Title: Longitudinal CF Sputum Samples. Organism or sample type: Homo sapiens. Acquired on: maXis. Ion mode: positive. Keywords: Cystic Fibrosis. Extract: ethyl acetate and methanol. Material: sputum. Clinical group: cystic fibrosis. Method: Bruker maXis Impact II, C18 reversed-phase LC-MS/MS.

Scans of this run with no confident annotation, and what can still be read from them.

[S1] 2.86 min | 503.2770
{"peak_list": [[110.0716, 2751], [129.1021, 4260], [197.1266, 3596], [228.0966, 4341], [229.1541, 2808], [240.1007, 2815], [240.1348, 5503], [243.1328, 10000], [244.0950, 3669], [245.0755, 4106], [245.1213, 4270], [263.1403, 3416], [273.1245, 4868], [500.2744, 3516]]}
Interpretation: Low-mass fragments fit 129.1021 C6H13N2O+.

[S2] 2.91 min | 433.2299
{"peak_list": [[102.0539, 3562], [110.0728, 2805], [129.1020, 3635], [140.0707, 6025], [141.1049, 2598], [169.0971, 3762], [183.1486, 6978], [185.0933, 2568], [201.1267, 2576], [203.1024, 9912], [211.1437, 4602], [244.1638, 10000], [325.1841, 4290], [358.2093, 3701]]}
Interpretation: Tentative composition C18H33N4O8+. Confidence 0.57.
Peaks: 102.0539: C4H8NO2+; 129.1020: C6H13N2O+; 140.0707: C7H10NO2+; 169.0971: C8H13N2O2+; 183.1486: C10H19N2O+; 185.0933: C11H11N3+•; 201.1267: C14H17O+; 203.1024: C8H15N2O4+; 211.1437: C11H19N2O2+; 325.1841: C14H29O8+ loss of C4H4N4; 358.2093: C17H30N2O6+•

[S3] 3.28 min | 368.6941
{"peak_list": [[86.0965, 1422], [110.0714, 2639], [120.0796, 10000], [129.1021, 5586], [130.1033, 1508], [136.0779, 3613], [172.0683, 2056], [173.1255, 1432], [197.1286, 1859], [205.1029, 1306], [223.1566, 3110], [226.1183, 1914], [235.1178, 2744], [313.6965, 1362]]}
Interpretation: Low-mass fragments fit 129.1021 C6H13N2O+, 86.0965 C5H12N+.

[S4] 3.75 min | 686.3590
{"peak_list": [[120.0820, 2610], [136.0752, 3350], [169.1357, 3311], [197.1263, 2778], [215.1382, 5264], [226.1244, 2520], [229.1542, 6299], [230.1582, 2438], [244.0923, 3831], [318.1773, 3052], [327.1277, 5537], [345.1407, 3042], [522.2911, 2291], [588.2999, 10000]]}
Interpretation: Low-mass fragments fit 136.0752 C8H10NO+. Often a marker: 136.0752 (tyrosine immonium); isomers are possible.

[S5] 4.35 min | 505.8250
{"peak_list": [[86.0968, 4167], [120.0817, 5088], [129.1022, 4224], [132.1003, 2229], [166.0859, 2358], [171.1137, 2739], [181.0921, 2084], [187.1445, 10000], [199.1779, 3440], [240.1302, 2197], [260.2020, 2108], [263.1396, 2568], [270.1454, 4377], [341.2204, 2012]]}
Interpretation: Low-mass fragments fit 129.1022 C6H13N2O+, 86.0968 C5H12N+. Often a marker: 86.0968 (leucine or isoleucine immonium); isomers are possible.

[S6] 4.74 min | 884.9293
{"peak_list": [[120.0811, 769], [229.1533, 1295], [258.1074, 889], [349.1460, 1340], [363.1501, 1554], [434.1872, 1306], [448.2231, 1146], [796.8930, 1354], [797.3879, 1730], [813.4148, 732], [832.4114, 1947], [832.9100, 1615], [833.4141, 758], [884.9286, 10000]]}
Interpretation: Low-mass fragments fit 120.0811 C8H10N+. Often a marker: 120.0811 (phenylalanine immonium); isomers are possible.

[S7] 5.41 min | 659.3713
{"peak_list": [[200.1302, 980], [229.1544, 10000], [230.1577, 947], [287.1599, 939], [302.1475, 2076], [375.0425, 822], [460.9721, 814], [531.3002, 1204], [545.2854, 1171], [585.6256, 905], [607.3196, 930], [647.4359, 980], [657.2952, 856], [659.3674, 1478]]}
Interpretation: Unassigned.

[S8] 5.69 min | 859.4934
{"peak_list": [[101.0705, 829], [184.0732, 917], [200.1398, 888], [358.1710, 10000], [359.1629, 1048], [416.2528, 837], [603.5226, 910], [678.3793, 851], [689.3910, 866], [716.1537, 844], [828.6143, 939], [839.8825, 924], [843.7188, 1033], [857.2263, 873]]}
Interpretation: Low-mass fragments fit 101.0705 C4H9N2O+.

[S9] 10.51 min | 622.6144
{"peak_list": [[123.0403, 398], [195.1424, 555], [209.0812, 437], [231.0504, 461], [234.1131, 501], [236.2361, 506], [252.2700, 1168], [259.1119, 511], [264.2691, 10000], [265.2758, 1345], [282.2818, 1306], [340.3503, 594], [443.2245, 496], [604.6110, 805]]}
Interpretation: Composition C40H80NO3+; not identified further. A better scan would help confirm this.

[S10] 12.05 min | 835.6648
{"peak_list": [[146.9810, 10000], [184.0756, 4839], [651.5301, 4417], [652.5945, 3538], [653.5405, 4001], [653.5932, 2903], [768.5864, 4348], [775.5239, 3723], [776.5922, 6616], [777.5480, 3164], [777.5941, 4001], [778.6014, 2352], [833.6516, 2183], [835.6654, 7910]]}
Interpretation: C47H93N2NaO6P+; most likely C47H93N2O6P as [M+Na]+. No structure assigned.
